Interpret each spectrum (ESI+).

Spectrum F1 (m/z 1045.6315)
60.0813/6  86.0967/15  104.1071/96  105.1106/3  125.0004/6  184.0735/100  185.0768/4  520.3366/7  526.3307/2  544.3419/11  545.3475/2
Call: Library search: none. No confident formula. Fragments with one fitting formula: 104.1071 C5H14NO+, 86.0967 C5H12N+, 60.0813 C3H10N+. Commonly read as 104.1071 (choline), though other structures fit. It comes off at 10.8 min.

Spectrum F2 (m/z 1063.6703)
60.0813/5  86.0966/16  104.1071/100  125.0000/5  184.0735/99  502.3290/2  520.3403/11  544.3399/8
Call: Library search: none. No confident formula. Fragments with one fitting formula: 104.1071 C5H14NO+, 86.0966 C5H12N+. Commonly read as 104.1071 (choline), though other structures fit. It comes off at 10.8 min.

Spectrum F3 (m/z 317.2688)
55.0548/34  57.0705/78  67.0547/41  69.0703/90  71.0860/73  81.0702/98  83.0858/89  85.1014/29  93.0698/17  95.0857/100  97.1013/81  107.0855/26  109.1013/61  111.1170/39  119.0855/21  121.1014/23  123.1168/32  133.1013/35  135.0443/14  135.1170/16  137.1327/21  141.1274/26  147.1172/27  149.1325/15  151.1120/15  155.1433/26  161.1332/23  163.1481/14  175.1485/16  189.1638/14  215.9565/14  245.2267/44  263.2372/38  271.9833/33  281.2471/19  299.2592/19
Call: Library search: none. No confident formula. Neutral losses: H2O to 299.2592, 2 H2O to 281.2471, 3 H2O to 263.2372. Fragments with one fitting formula: 155.1433 C10H19O+, 141.1274 C9H17O+, 111.1170 C8H15+, 109.1013 C8H13+, 107.0855 C8H11+, 97.1013 C7H13+, 95.0857 C7H11+, 93.0698 C7H9+, 85.1014 C6H13+, 83.0858 C6H11+, 81.0702 C6H9+, 71.0860 C5H11+, 69.0703 C5H9+, 67.0547 C5H7+, 57.0705 C4H9+, 55.0548 C4H7+. It comes off at 10.8 min.

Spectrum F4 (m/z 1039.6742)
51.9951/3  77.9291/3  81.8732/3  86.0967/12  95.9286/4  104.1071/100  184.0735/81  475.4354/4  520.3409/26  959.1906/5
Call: Best ion formula, uncertain: C52H101N2O14P2+. It comes off at 10.8 min.
Annotated peaks: 475.4354: C28H59O5+; 184.0735: C5H15NO4P+; 104.1071: C5H14NO+; 86.0967: C5H12N+

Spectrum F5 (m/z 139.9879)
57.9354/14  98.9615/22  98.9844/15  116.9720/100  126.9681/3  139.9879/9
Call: Reads as inorganic or metal-containing ion. It comes off at 10.8 min.

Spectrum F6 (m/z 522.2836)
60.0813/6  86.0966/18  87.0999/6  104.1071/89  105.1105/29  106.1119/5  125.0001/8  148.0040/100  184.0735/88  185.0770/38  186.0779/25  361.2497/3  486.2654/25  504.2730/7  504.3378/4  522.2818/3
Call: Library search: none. No confident formula. Fragments with one fitting formula: 104.1071 C5H14NO+, 86.0966 C5H12N+, 60.0813 C3H10N+. Commonly read as 104.1071 (choline), though other structures fit. It comes off at 10.8 min.

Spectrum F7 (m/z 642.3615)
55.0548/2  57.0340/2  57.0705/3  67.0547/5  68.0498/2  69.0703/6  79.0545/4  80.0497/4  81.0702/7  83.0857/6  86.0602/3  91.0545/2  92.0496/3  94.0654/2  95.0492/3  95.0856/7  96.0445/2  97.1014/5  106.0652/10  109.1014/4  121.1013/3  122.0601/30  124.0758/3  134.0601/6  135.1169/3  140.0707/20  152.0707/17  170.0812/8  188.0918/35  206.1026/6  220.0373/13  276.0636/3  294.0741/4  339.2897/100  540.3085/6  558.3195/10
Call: Best ion formula, uncertain: C29H57NO12P+. This ion alone may not settle the call. It comes off at 10.9 min.
Annotated peaks: 558.3195: C28H49NO8P+ (CH8O4 lost); 540.3085: C28H47NO7P+; 339.2897: C21H39O3+; 220.0373: C7H11NO5P+; 206.1026: C8H16NO5+; 188.0918: C8H14NO4+; 170.0812: C8H12NO3+; 152.0707: C8H10NO2+; 140.0707: C7H10NO2+; 134.0601: C8H8NO+; 122.0601: C7H8NO+; 109.1014: C8H13+; 106.0652: C7H8N+; 97.1014: C7H13+; 95.0856: C7H11+; 83.0857: C6H11+; 81.0702: C6H9+; 79.0545: C6H7+; 69.0703: C5H9+; 67.0547: C5H7+

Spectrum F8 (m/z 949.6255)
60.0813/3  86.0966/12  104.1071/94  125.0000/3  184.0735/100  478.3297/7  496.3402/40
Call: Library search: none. No confident formula. Fragments with one fitting formula: 104.1071 C5H14NO+, 86.0966 C5H12N+. Commonly read as 104.1071 (choline), though other structures fit. It comes off at 10.9 min.

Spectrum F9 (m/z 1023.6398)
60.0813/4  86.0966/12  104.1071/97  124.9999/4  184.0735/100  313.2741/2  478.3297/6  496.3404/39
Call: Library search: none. No confident formula. Fragments with one fitting formula: 104.1071 C5H14NO+, 86.0966 C5H12N+. Commonly read as 104.1071 (choline), though other structures fit. It comes off at 11.0 min.

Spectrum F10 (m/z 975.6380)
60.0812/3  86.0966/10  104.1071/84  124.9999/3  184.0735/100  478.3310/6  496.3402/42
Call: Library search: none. No confident formula. Fragments with one fitting formula: 104.1071 C5H14NO+, 86.0966 C5H12N+. Commonly read as 104.1071 (choline), though other structures fit. It comes off at 11.0 min.

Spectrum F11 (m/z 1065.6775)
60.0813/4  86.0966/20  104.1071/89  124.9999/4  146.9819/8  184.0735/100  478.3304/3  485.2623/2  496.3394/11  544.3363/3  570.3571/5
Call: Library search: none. No confident formula. Fragments with one fitting formula: 104.1071 C5H14NO+, 86.0966 C5H12N+. Commonly read as 104.1071 (choline), though other structures fit. It comes off at 11.0 min.

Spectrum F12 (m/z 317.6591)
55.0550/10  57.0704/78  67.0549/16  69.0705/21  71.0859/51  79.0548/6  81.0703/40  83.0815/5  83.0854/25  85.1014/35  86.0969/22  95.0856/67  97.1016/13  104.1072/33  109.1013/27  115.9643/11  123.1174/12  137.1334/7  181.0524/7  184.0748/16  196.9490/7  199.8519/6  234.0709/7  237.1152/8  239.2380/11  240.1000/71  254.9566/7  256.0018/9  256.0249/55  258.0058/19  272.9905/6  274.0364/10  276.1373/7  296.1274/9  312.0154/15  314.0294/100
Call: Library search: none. No confident formula. Fragments with one fitting formula: 109.1013 C8H13+, 104.1072 C5H14NO+, 97.1016 C7H13+, 95.0856 C7H11+, 86.0969 C5H12N+, 85.1014 C6H13+, 83.0854 C6H11+, 81.0703 C6H9+, 79.0548 C6H7+, 71.0859 C5H11+, 69.0705 C5H9+, 67.0549 C5H7+, 57.0704 C4H9+. Commonly read as 104.1072 (choline), though other structures fit. It comes off at 11.0 min.

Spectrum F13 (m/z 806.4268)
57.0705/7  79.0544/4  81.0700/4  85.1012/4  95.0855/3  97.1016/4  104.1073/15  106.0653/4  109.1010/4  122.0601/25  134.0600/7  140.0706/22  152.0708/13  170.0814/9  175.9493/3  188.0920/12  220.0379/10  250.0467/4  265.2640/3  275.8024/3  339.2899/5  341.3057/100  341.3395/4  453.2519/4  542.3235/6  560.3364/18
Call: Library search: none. No confident formula. Fragments with one fitting formula: 170.0814 C8H12NO3+, 152.0708 C8H10NO2+, 140.0706 C7H10NO2+, 122.0601 C7H8NO+, 104.1073 C5H14NO+, 57.0705 C4H9+. Commonly read as 104.1073 (choline), though other structures fit. It comes off at 11.0 min.

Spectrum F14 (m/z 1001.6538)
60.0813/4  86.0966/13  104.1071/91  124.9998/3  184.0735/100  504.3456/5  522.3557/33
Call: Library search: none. No confident formula. Fragments with one fitting formula: 104.1071 C5H14NO+, 86.0966 C5H12N+. Commonly read as 104.1071 (choline), though other structures fit. It comes off at 11.0 min.

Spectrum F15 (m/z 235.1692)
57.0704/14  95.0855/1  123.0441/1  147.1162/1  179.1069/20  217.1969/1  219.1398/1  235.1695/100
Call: [M+H]+ of C15H22O2, probably 3,5-Ditert-butyl-4-hydroxybenzaldehyde, CC(C)(C)c1cc(C=O)cc(C(C)(C)C)c1O. It comes off at 11.1 min.
Annotated peaks: 235.1695: C15H23O2+ precursor; 179.1069: C11H15O2+ from *c1cc(C=O)cc(C(C)(C)C)c1O; 123.0441: C7H7O2+; 57.0704: C4H9+ from *C(C)(C)C
Possible structures for C15H22O2 [M+H]+ (probability): 3,5-Ditert-butyl-4-hydroxybenzaldehyde, CC(C)(C)c1cc(C=O)cc(C(C)(C)C)c1O 88%; 3,5-Di-tert-butylsalicylaldehyde, CC(C)(C)c1cc(C=O)c(O)c(C(C)(C)C)c1 6%; not listed 6%

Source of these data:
Acquired on: Q Exactive
Method: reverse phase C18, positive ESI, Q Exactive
Extract: methanol-water 1:1
Material: Mayonnaise
Title: Burger ingredients common human diet
